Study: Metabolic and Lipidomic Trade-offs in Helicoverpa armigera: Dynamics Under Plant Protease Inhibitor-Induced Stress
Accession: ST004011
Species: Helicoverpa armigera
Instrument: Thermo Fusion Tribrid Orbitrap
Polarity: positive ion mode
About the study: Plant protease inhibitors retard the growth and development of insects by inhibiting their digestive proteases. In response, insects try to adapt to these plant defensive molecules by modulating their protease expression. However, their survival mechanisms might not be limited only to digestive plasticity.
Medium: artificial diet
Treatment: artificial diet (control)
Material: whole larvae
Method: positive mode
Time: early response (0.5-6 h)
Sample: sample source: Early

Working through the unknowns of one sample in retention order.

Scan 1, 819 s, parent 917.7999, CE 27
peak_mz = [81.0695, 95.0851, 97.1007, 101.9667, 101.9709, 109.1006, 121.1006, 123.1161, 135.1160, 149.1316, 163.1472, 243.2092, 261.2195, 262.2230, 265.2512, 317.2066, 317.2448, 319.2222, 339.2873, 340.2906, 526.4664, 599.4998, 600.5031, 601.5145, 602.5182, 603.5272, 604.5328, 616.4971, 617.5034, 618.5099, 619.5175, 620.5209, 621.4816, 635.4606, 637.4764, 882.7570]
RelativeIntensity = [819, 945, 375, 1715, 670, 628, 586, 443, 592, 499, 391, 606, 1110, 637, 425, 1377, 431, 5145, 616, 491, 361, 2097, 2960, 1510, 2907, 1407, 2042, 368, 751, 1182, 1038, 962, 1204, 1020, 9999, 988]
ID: The ion is C57H106NO7+. What was isolated is the M+1 isotope of that ion. The spectrum may be mixed.

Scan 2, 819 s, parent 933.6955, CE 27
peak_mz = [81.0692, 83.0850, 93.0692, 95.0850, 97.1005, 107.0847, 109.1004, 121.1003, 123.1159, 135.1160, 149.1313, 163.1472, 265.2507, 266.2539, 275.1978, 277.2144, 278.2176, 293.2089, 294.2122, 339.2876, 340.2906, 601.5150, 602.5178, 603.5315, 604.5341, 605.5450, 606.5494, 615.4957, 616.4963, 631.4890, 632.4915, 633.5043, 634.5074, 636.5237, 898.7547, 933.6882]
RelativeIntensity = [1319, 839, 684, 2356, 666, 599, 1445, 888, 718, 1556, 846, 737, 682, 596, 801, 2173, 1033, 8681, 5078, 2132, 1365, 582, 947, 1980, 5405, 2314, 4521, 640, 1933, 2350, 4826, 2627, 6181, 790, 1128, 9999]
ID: Tentative composition C57H98KO7+. The spectrum may be mixed.

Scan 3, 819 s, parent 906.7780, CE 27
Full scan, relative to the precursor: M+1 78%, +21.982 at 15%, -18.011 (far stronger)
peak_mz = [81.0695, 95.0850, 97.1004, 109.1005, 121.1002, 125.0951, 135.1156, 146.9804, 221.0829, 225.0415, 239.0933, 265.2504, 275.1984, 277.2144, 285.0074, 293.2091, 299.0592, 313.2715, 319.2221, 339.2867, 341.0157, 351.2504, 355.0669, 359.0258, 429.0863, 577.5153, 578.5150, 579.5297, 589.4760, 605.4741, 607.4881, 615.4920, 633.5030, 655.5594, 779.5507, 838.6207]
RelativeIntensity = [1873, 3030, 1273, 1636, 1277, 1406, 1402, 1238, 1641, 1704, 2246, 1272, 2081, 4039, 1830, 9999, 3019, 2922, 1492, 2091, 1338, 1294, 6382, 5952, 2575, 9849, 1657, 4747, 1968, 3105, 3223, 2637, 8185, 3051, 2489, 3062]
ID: Tentative composition C55H104NO8+. Class: Glycerolipids. This scan alone may not settle the call.

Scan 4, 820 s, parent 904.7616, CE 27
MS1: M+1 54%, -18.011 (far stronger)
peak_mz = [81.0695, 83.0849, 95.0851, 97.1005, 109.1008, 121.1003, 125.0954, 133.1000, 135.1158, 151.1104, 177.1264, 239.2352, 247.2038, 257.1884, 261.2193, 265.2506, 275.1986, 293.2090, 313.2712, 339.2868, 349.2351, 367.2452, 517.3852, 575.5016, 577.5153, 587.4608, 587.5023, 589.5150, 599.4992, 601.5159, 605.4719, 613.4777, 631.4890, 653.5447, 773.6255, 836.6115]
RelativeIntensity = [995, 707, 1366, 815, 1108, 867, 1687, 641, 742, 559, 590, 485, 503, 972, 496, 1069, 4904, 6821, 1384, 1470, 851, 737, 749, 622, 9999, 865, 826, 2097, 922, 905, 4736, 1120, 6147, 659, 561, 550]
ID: Tentative composition C55H102NO8+.

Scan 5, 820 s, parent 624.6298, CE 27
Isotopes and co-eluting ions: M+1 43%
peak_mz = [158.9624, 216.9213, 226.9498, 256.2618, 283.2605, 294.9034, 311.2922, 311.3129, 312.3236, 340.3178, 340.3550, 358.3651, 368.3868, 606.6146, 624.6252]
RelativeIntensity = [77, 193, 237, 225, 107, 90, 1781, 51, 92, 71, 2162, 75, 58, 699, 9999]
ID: Neutral losses: H2O to 606.6146. Ion C40H82NO3+, likely [M+H]+ of C40H81NO3; structure open.
Candidates for C40H81NO3 [M+H]+, with the chance of each: 2-[2-hydroxyethyl(octadecyl)amino]ethyl octadecanoate, CCCCCCCCCCCCCCCCCCN(CCO)CCOC(=O)CCCCCCCCCCCCCCCCC: 0.30 | something else: 0.70

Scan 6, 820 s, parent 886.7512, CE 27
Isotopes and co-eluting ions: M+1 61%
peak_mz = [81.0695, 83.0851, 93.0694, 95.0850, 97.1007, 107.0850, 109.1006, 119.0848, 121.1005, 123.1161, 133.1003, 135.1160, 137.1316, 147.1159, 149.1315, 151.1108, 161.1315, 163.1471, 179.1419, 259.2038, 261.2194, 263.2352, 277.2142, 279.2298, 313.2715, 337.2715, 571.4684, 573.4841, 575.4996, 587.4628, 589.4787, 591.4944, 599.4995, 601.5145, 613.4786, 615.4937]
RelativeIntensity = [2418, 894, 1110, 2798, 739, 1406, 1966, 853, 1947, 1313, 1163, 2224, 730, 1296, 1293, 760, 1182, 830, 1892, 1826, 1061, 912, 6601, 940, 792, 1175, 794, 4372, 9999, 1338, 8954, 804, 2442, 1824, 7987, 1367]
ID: Tentative composition C55H100NO7+.

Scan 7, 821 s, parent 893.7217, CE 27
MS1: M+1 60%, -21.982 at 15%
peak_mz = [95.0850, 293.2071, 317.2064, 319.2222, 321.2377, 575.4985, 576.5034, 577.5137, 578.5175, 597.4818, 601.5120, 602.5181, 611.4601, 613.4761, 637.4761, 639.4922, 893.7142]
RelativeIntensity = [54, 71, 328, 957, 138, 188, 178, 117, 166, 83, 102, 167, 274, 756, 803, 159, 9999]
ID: Tentative composition C55H98NaO7+.

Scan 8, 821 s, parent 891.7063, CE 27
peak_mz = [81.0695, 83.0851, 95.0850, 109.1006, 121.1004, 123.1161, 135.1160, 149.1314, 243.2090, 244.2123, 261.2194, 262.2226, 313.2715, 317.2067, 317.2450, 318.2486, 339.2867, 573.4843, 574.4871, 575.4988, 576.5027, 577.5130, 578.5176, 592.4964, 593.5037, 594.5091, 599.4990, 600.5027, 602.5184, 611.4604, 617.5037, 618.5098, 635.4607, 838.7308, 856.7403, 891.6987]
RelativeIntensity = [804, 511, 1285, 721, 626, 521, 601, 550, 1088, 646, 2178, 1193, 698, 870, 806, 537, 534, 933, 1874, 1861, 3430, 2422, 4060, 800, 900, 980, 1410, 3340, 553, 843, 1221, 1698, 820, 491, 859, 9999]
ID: Tentative composition C55H96NaO7+. Class: Glycerolipids. The spectrum may be mixed.

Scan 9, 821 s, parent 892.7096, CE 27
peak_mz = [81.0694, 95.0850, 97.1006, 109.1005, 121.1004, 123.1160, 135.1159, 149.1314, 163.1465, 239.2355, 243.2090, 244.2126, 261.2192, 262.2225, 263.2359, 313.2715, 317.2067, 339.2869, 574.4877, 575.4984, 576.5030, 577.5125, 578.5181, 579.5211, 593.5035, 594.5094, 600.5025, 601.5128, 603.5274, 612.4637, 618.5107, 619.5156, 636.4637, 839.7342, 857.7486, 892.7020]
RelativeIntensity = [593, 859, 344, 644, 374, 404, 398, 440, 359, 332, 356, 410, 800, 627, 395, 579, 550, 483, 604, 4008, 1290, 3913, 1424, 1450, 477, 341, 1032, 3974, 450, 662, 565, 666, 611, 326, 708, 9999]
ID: Tentative composition C55H96NaO7+. The spectrum may be mixed.

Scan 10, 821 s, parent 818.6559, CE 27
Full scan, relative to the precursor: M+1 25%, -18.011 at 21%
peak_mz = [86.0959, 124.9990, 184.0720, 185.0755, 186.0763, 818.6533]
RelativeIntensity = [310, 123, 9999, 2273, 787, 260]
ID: Lipid PC 38:1 (C46H90NO8P, [M+H]+); chains and positions are not fixed. What was isolated is the M+2 isotope of that ion.

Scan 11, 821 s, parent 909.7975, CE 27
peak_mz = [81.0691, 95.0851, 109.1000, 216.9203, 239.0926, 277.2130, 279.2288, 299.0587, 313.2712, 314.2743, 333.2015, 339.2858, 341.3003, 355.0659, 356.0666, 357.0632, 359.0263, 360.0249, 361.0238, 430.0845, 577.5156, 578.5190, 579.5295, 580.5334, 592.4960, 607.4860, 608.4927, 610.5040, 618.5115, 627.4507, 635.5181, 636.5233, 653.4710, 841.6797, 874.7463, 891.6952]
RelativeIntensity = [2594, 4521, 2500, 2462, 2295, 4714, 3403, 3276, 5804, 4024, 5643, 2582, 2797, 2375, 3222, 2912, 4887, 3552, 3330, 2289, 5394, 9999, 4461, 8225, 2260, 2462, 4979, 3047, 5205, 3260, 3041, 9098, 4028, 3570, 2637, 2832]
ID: Tentative composition C55H106NO8+. What was isolated is the M+1 isotope of that ion. The spectrum may be mixed.

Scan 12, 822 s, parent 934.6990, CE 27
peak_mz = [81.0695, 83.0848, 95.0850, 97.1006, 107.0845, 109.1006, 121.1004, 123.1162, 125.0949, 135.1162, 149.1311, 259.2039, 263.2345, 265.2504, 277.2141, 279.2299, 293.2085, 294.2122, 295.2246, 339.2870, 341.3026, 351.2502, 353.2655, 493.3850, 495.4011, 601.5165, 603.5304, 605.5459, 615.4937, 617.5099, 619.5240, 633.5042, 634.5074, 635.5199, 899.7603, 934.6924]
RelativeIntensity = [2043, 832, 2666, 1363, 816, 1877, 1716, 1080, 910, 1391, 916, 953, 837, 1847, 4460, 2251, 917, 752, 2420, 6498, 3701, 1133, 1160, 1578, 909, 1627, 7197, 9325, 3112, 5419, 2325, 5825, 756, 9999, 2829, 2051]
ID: Small ions: 109.1006 C8H13+, 95.0850 C7H11+, 81.0695 C6H9+. Formula: undetermined. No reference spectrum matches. The spectrum may be mixed.

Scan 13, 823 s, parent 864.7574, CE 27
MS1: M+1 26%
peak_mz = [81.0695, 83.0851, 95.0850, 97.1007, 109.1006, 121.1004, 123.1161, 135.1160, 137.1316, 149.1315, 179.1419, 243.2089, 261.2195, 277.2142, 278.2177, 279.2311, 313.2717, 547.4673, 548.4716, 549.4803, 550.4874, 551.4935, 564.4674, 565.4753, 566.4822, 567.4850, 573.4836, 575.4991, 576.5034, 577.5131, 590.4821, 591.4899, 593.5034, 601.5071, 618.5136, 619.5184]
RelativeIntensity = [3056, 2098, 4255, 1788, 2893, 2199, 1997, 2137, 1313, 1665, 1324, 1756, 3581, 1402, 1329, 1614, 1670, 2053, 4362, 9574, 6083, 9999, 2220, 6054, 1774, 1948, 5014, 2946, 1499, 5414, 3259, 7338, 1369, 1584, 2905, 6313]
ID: Tentative composition C53H100NO7+. What was isolated is the M+2 isotope of that ion.

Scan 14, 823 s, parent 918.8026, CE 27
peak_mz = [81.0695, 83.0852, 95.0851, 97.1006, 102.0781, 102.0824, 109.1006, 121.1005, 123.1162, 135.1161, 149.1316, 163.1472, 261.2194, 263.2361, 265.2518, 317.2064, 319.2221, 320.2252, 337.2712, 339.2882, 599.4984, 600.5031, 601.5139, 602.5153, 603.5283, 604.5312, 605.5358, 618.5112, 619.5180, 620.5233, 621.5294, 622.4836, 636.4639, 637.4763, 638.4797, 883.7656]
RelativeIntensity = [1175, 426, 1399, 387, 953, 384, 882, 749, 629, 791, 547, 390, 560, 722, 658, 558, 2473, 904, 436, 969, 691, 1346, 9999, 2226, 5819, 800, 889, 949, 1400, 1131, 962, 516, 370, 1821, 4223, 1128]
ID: Tentative composition C57H106NO7+. What was isolated is the M+2 isotope of that ion. The spectrum may be mixed.

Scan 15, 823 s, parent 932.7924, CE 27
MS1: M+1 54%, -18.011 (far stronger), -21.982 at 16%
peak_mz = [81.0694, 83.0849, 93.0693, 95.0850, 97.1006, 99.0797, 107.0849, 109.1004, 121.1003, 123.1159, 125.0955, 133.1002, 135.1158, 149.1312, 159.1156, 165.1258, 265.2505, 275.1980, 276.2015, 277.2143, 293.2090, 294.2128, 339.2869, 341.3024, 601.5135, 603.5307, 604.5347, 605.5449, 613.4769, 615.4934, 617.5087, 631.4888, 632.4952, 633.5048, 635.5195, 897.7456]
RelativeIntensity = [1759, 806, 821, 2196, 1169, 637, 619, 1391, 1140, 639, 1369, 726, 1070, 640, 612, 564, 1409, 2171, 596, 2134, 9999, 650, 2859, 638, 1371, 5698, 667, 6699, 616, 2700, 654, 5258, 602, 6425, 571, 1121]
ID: Tentative composition C57H106NO8+.

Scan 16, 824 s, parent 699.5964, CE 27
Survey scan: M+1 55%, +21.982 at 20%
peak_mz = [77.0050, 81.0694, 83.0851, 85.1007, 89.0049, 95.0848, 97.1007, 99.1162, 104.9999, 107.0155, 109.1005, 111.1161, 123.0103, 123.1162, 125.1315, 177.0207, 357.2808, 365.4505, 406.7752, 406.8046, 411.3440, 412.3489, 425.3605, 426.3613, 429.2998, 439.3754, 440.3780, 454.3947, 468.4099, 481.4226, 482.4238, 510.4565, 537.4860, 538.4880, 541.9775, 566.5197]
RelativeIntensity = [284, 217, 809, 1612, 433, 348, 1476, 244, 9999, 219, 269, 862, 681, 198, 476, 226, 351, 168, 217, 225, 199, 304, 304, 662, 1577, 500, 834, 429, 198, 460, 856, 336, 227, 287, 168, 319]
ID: Tentative composition C42H83O5S+.
Candidates for C42H82O5S [M+H]+, with the chance of each: octadecyl 3-(3-octadecoxy-3-oxopropyl)sulfinylpropanoate, CCCCCCCCCCCCCCCCCCOC(=O)CCS(=O)CCC(=O)OCCCCCCCCCCCCCCCCCC: 0.23 | CC(C)CCCCCCCCCCCCCCCOC(=O)CC[S+]([O-])CCC(=O)OCCCCCCCCCCCCCCCC(C)C (in silico): 0.03 | something else: 0.74
